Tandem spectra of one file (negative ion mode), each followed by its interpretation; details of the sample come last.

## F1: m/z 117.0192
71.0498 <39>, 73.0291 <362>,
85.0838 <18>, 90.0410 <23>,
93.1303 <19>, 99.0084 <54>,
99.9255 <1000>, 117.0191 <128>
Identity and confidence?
C4H5O4-; most likely C4H6O4 as [M-H]-. No structure assigned. The spectrum may be mixed. RT = 1077 s CE 25.

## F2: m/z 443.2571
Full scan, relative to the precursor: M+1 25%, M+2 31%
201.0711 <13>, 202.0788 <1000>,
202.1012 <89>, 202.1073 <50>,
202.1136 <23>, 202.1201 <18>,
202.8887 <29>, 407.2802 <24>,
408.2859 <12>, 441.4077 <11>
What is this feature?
Ion formula probably C24H40ClO5-. This ion alone may not settle the call. RT = 1086 s CE 25.

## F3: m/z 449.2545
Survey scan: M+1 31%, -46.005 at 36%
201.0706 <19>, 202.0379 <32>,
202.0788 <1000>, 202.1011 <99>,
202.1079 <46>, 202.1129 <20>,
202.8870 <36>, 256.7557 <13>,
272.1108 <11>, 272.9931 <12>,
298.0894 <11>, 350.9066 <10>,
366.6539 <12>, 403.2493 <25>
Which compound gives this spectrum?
Formula: undetermined. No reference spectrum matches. RT = 1100 s CE 25.

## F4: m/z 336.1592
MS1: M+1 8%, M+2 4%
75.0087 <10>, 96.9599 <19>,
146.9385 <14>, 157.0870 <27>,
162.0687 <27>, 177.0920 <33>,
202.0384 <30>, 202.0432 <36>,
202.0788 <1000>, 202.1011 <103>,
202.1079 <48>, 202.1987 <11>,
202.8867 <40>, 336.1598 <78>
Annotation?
Formula candidates: C14H27NO6P- (score 0.11, explains 60%). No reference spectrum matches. RT = 1108 s CE 25.

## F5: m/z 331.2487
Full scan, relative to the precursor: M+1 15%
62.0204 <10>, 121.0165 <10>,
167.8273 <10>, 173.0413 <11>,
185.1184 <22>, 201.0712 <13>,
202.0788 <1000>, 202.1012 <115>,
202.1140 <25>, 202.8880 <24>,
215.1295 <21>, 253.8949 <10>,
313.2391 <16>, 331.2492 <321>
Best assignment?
Ion formula probably C18H35O5-. The call may need more than this one scan. Much of the strong signal is not assigned to this ion. RT = 1113 s CE 25.

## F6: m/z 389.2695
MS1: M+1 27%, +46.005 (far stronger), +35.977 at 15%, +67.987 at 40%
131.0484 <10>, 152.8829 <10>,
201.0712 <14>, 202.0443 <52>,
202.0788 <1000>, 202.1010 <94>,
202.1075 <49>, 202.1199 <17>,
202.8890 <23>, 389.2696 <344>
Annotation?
Ion formula probably C24H37O4-. RT = 1154 s CE 25.

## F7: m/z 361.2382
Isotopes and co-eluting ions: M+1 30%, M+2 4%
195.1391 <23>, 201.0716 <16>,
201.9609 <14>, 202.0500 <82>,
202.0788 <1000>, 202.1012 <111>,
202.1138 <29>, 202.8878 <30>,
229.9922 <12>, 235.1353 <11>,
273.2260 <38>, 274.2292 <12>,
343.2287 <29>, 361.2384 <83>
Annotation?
C22H33O4-; most likely C22H34O4 as [M-H]-. No structure assigned. Much of the strong signal is not assigned to this ion. RT = 1168 s CE 25.

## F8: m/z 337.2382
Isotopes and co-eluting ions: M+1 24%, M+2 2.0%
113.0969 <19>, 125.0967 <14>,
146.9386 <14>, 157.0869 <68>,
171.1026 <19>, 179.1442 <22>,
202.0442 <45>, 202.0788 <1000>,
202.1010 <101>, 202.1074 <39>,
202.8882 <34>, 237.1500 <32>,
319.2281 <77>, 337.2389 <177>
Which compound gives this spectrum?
Ion formula probably C20H33O4-. Much of the strong signal is not assigned to this ion. RT = 1174 s CE 25.

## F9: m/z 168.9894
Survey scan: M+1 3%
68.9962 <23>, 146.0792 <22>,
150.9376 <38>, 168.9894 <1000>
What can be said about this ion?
Ion formula probably C3F7-. RT = 1183 s CE 25.

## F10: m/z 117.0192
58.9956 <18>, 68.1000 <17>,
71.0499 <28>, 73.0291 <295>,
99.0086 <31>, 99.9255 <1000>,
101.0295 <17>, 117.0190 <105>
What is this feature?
C4H5O4-; most likely C4H6O4 as [M-H]-. No structure assigned. The spectrum may be mixed. RT = 1193 s CE 25.

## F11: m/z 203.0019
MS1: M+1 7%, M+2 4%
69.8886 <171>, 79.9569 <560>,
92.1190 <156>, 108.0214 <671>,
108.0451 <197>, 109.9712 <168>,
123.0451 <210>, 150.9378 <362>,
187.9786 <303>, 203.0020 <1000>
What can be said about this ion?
Mass differences fit SO3 to 123.0451. Formula: undetermined. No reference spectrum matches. RT = 1199 s CE 25.

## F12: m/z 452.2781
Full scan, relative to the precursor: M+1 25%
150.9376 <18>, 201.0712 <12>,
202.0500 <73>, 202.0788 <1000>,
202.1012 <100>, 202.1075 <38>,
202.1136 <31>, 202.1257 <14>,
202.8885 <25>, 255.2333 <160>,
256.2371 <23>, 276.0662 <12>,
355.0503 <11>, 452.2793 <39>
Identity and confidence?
Probably LPE 16:0, C21H44NO7P, as [M-H]-. RT = 1290 s CE 25.
Assigned peaks: 255.2333 C16H31O2-; 452.2793 C21H43NO7P- (precursor)

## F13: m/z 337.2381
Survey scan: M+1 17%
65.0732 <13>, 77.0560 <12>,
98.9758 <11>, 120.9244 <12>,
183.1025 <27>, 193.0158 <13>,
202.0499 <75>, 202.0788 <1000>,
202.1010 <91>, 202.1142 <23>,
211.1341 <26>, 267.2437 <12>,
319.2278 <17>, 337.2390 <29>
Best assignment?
Ion formula probably C20H33O4-. Much of the strong signal is not assigned to this ion. RT = 1306 s CE 25.

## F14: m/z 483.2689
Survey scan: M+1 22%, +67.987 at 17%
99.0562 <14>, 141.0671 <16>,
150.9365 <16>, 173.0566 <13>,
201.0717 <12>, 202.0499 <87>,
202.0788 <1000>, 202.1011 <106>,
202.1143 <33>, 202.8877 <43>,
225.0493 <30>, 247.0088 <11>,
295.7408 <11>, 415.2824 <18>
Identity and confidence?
Ion formula probably C22H40N2NaO8-. This ion alone may not settle the call. RT = 1353 s CE 25.
Assigned peaks: 202.0499 C11H8NO3-

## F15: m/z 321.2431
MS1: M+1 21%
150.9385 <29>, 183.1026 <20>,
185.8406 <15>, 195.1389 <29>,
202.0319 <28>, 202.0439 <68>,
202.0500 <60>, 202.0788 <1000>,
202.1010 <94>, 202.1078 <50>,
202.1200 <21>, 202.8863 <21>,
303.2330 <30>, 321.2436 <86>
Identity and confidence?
Ion formula probably C20H33O3-. Much of the strong signal is not assigned to this ion. RT = 1373 s CE 25.

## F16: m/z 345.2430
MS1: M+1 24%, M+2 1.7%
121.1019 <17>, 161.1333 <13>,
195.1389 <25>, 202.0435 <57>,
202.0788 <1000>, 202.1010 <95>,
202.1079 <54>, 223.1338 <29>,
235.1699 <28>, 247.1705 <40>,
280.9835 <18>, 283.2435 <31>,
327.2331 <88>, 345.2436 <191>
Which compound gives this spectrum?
C22H33O3-; most likely C22H34O3 as [M-H]-. No structure assigned. Much of the strong signal is not assigned to this ion. RT = 1410 s CE 25.

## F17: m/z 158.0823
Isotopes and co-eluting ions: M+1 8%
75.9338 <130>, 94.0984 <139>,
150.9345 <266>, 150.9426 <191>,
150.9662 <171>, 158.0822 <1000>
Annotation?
Ion formula probably C7H12NO3-. RT = 1451 s CE 25.

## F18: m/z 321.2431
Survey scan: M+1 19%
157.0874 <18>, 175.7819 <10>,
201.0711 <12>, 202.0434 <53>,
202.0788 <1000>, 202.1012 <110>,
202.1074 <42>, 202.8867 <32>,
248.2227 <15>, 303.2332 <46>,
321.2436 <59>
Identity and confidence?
Ion formula probably C20H33O3-. Much of the strong signal is not assigned to this ion. RT = 1462 s CE 25.

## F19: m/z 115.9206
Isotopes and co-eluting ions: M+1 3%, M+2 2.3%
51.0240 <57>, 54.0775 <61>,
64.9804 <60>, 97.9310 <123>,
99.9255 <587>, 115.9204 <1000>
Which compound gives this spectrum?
Likely inorganic or metal-containing ion. RT = 1468 s CE 25.

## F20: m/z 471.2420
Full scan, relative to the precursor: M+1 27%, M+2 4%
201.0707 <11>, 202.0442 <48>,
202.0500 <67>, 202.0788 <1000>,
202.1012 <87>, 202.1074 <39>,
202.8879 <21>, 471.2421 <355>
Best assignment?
Tentatively CC(CCC(=O)O)C1CCC2C3CCC4CC(OS(=O)(=O)O)CCC4(C)C3CC(O)C12C or a related isomer (C24H40O7S, [M-H]-). RT = 1542 s CE 25.
Chance of each structure for C24H40O7S [M-H]-: Chenodeoxycholic acid sulfate, CC(CCC(=O)O)C1CCC2C3C(OS(=O)(=O)O)CC4CC(O)CCC4(C)C3CCC12C: 8%; deoxycholic acid 12-sulfate, CC(CCC(=O)O)C1CCC2C3CCC4CC(O)CCC4(C)C3CC(OS(=O)(=O)O)C12C: 7%; deoxycholic acid sulfate, CC(CCC(=O)OS(=O)(=O)O)C1CCC2C3C(O)CC4CCCCC4(C)C3CC(O)C12C: 5%; CC(CCC(=O)O)C1CCC2C3CCC4CC(OS(=O)(=O)O)CCC4(C)C3CC(O)C12C: 3%; not listed: 77%

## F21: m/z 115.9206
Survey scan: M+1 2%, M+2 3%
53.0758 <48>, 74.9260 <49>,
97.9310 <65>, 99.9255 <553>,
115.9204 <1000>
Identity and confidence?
Likely inorganic or metal-containing ion. RT = 1547 s CE 25.

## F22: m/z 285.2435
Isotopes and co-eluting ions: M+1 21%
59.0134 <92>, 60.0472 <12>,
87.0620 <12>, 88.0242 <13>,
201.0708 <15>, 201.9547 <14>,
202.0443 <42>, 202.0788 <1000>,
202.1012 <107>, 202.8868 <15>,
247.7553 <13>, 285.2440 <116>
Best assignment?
Ion formula probably C17H33O3-. Much of the strong signal is not assigned to this ion. RT = 1609 s CE 25.

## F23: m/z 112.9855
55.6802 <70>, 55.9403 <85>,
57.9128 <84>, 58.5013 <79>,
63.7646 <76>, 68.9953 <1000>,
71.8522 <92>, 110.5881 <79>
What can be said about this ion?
[M-H]- of C2HF3O2; best candidate, uncertain: Trifluoroacetic acid, O=C(O)C(F)(F)F. Class: Carboxylic acids and derivatives. RT = 1614 s CE 25.
Assigned peaks: 68.9953 CF3- loss of CO2
Chance of each structure for C2HF3O2 [M-H]-: Trifluoroacetic acid, O=C(O)C(F)(F)F: 51%; 2,2-difluoro-2-hydroxyacetyl fluoride, O=C(F)C(O)(F)F: 10%; 3,3,4-trifluorodioxetane, FC1OOC1(F)F: 5%; not listed: 34%

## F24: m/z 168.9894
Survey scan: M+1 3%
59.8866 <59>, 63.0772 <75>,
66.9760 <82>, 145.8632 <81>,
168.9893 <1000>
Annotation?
Likely inorganic or metal-containing ion. RT = 1656 s CE 25.

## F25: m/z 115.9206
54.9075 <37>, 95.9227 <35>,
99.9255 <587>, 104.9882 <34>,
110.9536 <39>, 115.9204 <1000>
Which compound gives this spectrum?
Likely inorganic or metal-containing ion. RT = 1697 s CE 25.

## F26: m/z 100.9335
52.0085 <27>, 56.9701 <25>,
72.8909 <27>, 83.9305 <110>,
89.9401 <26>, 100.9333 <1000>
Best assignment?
Likely inorganic or metal-containing ion. RT = 1747 s CE 25.

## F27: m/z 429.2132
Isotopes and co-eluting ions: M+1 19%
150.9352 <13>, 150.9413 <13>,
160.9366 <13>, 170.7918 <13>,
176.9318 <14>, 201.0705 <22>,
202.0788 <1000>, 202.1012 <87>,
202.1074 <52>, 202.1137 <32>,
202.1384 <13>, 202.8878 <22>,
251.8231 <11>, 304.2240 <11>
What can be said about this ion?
Formula candidates: C23H30FN4OS- (score 0.24, explains 65%). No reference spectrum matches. RT = 1761 s CE 25.

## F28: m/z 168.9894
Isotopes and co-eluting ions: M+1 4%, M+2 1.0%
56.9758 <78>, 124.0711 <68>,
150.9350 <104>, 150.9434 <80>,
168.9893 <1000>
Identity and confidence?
Likely inorganic or metal-containing ion. RT = 1802 s CE 25.

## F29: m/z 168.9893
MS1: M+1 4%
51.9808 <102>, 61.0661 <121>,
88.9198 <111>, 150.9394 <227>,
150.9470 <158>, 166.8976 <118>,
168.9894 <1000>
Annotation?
Likely inorganic or metal-containing ion. RT = 1856 s CE 25.

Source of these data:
Species: Homo sapiens
Instrument: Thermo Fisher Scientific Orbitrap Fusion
Preparation in this study: Milk and stool extracted with ice-cold methanol (stool in methanol:water 1:1, bead-beaten), diluted 1:10; reversed-phase Luna C18 LC, Orbitrap Fusion, positive and negative mode, 120,000 resolution.
Clinical group: maternal vitamin D sufficient (25-D >45 ng/mL)
Extract: methanol
Material: infant stool
Run details: vitamin d status: High; chromatography: Reversed phase; Phenomenex Luna C18 (100 mm x 1 mm, 3-micron, 100 angstrom Pore)
Data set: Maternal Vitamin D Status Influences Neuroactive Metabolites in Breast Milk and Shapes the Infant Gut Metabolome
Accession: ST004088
